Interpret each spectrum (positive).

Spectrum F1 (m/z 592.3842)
mz=64.0083, h=2
mz=68.0267, h=2
mz=86.0361, h=3
mz=87.0578, h=2
mz=122.0963, h=2, label=C8H12N+
mz=124.9112, h=2
mz=140.1063, h=45, label=C8H14NO+
mz=176.9198, h=2
mz=196.1988, h=2
mz=333.2743, h=2
mz=403.8363, h=2
mz=448.1216, h=2
mz=545.7430, h=4
mz=574.3762, h=7
mz=592.3852, h=100, label=precursor
Interpretation: Ion formula probably C33H54NO8+. A better scan would help confirm this. Observed at 370 s.

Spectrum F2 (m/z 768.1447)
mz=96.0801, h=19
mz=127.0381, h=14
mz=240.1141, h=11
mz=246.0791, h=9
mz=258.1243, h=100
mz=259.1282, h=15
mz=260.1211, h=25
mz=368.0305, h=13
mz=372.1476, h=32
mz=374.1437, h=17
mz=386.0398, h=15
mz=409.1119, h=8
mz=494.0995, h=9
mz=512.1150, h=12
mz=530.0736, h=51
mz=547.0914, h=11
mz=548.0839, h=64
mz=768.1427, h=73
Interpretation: Low-mass fragments fit 127.0381 C6H7O3+, 96.0801 C6H10N+. Observed at 374 s.

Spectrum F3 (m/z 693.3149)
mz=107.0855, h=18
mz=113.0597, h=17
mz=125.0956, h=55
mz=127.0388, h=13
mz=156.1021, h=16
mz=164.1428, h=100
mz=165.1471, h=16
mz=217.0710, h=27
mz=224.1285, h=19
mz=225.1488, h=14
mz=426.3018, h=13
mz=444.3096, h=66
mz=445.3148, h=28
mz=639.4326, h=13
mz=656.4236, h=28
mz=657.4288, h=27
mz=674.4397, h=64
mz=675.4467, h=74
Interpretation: Low-mass fragments fit 164.1428 C11H18N+, 127.0388 C6H7O3+, 125.0956 C8H13O+, 107.0855 C8H11+. Observed at 374 s.

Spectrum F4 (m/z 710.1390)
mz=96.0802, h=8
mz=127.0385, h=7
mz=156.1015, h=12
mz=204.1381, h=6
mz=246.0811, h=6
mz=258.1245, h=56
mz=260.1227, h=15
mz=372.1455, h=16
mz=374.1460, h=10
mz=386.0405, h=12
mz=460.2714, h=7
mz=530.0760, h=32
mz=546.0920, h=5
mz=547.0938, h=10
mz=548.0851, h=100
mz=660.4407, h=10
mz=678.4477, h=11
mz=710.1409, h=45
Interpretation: Neutral losses: C6H10O5 to 548.0851. Low-mass fragments fit 156.1015 C8H14NO2+, 127.0385 C6H7O3+, 96.0802 C6H10N+. Observed at 375 s.

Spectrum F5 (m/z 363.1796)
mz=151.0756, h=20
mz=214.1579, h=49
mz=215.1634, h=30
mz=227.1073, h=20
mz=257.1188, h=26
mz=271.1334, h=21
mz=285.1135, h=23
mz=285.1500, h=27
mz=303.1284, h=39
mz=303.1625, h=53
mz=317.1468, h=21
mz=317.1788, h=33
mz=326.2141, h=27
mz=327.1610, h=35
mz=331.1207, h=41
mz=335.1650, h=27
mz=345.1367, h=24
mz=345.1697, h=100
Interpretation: No confident match or formula. Observed at 376 s.

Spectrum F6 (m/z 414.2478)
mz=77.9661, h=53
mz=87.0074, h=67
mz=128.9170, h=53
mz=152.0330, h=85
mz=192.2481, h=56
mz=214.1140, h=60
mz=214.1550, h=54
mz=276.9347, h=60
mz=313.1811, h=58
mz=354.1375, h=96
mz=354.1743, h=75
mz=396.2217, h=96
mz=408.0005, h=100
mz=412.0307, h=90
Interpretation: Ion formula probably C21H36NO7+. A better scan would help confirm this. Observed at 376 s.

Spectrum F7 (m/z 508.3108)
mz=89.0590, h=43, label=C4H9O2+ (*CCOCCO)
mz=90.9301, h=7
mz=100.0797, h=8
mz=107.0689, h=8, label=C4H11O3+ (*OCCOCCO)
mz=121.0640, h=100, label=C8H9O+ (*CCOc1ccccc1)
mz=130.0855, h=7
mz=133.0852, h=46, label=C6H13O3+ (*CCOCCOCCO)
mz=147.0797, h=11, label=C10H11O+
mz=165.0903, h=69, label=C10H13O2+ (*CCOCCOc1ccccc1)
mz=177.1113, h=14, label=C8H17O4+ (*CCOCCOCCOCCO)
mz=197.8720, h=7
mz=203.1687, h=6
mz=209.1164, h=24, label=C12H17O3+ (*CCOCCOCCOc1ccccc1)
mz=412.2701, h=7
mz=475.0746, h=6
mz=479.3112, h=7
mz=490.2328, h=14
mz=490.3229, h=17
Interpretation: [M+NH4]+ of C24H42O10, probably OCCOCCOCCOCCOCCOCCOCCOCCOCCOc1ccccc1. Observed at 381 s.
Candidates for C24H42O10 [M+NH4]+, with the chance of each: OCCOCCOCCOCCOCCOCCOCCOCCOCCOc1ccccc1, p=72%; other, p=28%

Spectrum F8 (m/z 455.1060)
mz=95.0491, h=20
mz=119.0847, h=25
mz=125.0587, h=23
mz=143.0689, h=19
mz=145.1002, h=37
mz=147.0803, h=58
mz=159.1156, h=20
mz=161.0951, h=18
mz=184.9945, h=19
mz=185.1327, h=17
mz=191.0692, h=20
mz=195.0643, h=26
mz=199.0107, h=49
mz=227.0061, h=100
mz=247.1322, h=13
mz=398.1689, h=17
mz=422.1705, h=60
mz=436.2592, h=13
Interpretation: Low-mass fragments fit 161.0951 C11H13O+, 145.1002 C11H13+, 119.0847 C9H11+, 95.0491 C6H7O+. Observed at 384 s.

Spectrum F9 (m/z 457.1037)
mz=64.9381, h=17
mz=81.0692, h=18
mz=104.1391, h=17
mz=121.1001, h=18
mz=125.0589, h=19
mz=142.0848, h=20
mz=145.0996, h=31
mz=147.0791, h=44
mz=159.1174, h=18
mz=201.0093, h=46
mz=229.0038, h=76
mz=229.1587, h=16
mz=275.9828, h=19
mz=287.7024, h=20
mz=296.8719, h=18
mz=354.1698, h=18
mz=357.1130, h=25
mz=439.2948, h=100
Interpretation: Low-mass fragments fit 125.0589 C7H9O2+, 81.0692 C6H9+. Observed at 384 s.

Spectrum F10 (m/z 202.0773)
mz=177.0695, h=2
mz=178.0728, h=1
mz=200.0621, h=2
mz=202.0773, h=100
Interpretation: Reads as calcium adduct ion (CaC10H14N2+). Observed at 387 s.

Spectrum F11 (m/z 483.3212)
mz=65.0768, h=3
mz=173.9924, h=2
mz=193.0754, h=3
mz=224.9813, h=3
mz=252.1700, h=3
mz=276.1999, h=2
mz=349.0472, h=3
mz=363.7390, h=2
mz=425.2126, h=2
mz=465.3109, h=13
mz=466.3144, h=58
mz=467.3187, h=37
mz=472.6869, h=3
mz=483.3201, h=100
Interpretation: Ion formula probably C29H43N2O4+. Observed at 388 s.

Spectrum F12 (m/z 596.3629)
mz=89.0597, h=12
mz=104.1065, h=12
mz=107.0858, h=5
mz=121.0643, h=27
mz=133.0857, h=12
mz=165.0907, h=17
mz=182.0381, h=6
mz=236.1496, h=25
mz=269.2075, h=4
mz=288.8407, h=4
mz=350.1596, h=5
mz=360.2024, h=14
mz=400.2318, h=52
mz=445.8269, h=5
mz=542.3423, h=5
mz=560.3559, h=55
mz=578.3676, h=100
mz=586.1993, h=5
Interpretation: The ion is C28H54NO12+. A better scan would help confirm this. Observed at 391 s.

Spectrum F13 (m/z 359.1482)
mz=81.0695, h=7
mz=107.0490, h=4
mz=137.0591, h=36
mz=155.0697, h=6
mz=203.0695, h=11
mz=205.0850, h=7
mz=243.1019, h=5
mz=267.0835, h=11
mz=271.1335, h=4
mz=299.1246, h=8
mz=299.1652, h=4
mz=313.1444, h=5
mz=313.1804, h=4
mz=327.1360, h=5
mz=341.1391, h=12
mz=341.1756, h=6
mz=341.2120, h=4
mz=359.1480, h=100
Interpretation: Ion formula probably C20H23O6+. A better scan would help confirm this. Observed at 395 s.

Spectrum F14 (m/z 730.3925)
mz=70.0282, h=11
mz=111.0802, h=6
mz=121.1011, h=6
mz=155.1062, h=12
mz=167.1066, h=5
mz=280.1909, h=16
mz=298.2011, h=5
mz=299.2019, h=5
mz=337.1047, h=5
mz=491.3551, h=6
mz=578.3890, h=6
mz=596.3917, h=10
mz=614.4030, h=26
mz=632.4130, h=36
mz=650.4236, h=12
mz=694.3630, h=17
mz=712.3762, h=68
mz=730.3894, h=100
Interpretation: Neutral losses: HPO3 to 650.4236, H3PO4 to 632.4130. Low-mass fragments fit 155.1062 C9H15O2+, 121.1011 C9H13+, 111.0802 C7H11O+, 70.0282 C3H4NO+. Observed at 396 s.

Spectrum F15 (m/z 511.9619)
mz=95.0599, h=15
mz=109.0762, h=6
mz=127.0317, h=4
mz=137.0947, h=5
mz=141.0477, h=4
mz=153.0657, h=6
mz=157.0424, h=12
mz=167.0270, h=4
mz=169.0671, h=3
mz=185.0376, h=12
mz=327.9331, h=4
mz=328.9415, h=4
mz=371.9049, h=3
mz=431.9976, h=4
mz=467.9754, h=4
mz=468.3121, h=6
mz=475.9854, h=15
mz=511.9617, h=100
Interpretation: Low-mass fragments fit 153.0657 C7H9N2O2+, 95.0599 C5H7N2+. Observed at 398 s.

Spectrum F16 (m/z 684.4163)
mz=87.0440, h=9, label=C4H7O2+
mz=89.0592, h=47, label=C4H9O2+
mz=93.0694, h=12, label=C7H9+
mz=107.0704, h=5, label=C4H11O3+
mz=121.0642, h=100, label=C8H9O+
mz=131.0695, h=6, label=C6H11O3+
mz=133.0852, h=41, label=C6H13O3+
mz=135.0801, h=7, label=C9H11O+
mz=144.1017, h=6
mz=147.0798, h=16, label=C10H11O+
mz=149.0959, h=7, label=C10H13O+
mz=163.0751, h=5, label=C10H11O2+
mz=165.0903, h=56, label=C10H13O2+
mz=177.1119, h=6, label=C8H17O4+
mz=193.1235, h=5
mz=209.1152, h=11
mz=648.4072, h=6
mz=666.4296, h=12
Interpretation: Tentatively OCCOCCOCCOCCOCCOCCOCCOCCOCCOCCOCCOCCOCCOc1ccccc1 (C32H58O14, [M+NH4]+). Class: Phenol ethers. Observed at 400 s.
Candidates for C32H58O14 [M+NH4]+, with the chance of each: OCCOCCOCCOCCOCCOCCOCCOCCOCCOCCOCCOCCOCCOc1ccccc1, p=58%; other, p=42%

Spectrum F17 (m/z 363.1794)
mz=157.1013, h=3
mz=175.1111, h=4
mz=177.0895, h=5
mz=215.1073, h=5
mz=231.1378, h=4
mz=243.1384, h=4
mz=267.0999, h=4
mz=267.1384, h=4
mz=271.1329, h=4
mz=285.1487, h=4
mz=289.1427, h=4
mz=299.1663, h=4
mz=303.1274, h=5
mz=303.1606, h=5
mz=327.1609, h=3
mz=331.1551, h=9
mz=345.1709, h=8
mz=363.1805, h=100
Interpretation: C20H27O6+; most likely C20H26O6 as [M+H]+. No structure assigned. Observed at 402 s.

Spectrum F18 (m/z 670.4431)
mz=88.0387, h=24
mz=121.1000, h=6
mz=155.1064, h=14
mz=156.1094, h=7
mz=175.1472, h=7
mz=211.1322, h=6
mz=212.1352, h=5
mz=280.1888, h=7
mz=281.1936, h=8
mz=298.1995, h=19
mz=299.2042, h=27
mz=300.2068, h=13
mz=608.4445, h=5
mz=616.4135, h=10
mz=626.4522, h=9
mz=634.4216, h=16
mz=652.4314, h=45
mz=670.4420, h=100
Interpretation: Ion formula probably C36H62NO10+. What was isolated is the M+2 isotope of that ion. Observed at 403 s.

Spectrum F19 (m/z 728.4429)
mz=87.0434, h=11, label=C4H7O2+
mz=89.0591, h=56, label=C4H9O2+
mz=93.0694, h=11, label=C7H9+
mz=107.0702, h=7, label=C4H11O3+
mz=121.0642, h=100, label=C8H9O+
mz=131.0704, h=6, label=C6H11O3+
mz=133.0853, h=46, label=C6H13O3+
mz=135.0807, h=4, label=C9H11O+
mz=139.0753, h=5, label=C8H11O2+
mz=147.0798, h=10, label=C10H11O+
mz=149.0960, h=5, label=C10H13O+
mz=163.1123, h=4
mz=165.0903, h=52, label=C10H13O2+
mz=177.1122, h=7, label=C8H17O4+
mz=191.1067, h=5, label=C12H15O2+
mz=209.1163, h=11, label=C12H17O3+
mz=728.4351, h=14, label=precursor
Interpretation: Tentatively OCCOCCOCCOCCOCCOCCOCCOCCOCCOCCOCCOCCOCCOCCOc1ccccc1 (C34H62O15, [M+NH4]+). Class: Phenol ethers. Observed at 403 s.
Candidates for C34H62O15 [M+NH4]+, with the chance of each: OCCOCCOCCOCCOCCOCCOCCOCCOCCOCCOCCOCCOCCOCCOc1ccccc1, p=63%; other, p=37%

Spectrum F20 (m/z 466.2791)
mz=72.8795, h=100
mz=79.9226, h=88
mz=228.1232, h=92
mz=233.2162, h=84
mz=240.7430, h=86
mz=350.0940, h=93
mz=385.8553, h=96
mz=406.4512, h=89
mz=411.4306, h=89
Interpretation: Ion formula probably C25H40NO7+. A better scan would help confirm this. Observed at 408 s.

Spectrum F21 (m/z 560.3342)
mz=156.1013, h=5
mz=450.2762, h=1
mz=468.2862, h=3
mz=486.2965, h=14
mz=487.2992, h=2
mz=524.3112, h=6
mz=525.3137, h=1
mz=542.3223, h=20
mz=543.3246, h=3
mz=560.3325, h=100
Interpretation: Neutral losses: H2O to 542.3223, 2 H2O to 524.3112. Ranked ion formulas (unconfirmed): C28H51NO8P+, score 0.88; C33H47NNaO5+, score 0.12. If right, neutral C28H50NO8P, [M+H]+. Assuming C28H51NO8P+: fragment formulas: 542.3223 C28H49NO7P+, 524.3112 C28H47NO6P+, 486.2965 C25H45NO6P+, 468.2862 C25H43NO5P+, 450.2762 C25H41NO4P+, 156.1013 C8H14NO2+. Observed at 411 s.

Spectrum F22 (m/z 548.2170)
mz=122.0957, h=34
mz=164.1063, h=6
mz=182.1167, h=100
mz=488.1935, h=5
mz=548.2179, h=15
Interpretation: Low-mass fragments fit 164.1063 C10H14NO+, 122.0957 C8H12N+. Ranked ion formulas (unconfirmed): C33H30N3O5+, score 0.47; C24H40NO9P2+, score 0.36. Observed at 412 s.

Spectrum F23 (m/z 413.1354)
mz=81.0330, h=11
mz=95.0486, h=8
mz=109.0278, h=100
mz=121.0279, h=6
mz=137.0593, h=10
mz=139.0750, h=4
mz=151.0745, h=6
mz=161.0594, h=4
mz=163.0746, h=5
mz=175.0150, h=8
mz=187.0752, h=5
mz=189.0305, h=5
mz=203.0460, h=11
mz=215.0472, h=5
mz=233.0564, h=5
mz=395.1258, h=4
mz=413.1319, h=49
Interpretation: Low-mass fragments fit 137.0593 C8H9O2+, 109.0278 C6H5O2+, 95.0486 C6H7O+, 81.0330 C5H5O+. Observed at 413 s.

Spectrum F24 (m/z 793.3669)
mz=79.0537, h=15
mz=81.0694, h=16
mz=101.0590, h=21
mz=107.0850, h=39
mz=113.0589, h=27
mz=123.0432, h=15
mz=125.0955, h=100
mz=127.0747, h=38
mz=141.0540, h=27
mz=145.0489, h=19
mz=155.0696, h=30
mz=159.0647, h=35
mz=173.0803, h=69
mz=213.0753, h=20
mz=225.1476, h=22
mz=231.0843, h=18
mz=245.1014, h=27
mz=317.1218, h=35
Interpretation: Low-mass fragments fit 173.0803 C8H13O4+, 159.0647 C7H11O4+, 155.0696 C8H11O3+, 145.0489 C6H9O4+, 141.0540 C7H9O3+, 127.0747 C7H11O2+, 125.0955 C8H13O+, 123.0432 C7H7O2+, 113.0589 C6H9O2+, 107.0850 C8H11+, 101.0590 C5H9O2+, 81.0694 C6H9+, 79.0537 C6H7+. Observed at 413 s.

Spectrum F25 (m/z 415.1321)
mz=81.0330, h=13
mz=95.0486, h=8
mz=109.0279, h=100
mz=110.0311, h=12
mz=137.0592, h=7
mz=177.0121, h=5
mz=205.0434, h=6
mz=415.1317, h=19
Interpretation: Low-mass fragments fit 137.0592 C8H9O2+, 109.0279 C6H5O2+, 95.0486 C6H7O+, 81.0330 C5H5O+. Observed at 415 s.

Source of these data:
Source given for the study: environmental samples
Instrument: LTQ Orbitrap Elite
Run details: method: positive mode DDA LC-MS/MS, LTQ Orbitrap Elite; setting: coastal pier, diel sampling; material: seawater dissolved organic matter; extract: PPL solid-phase extraction
Data set: Scripps Diel Pier Study 2022 DOM Positive Mode
Accession: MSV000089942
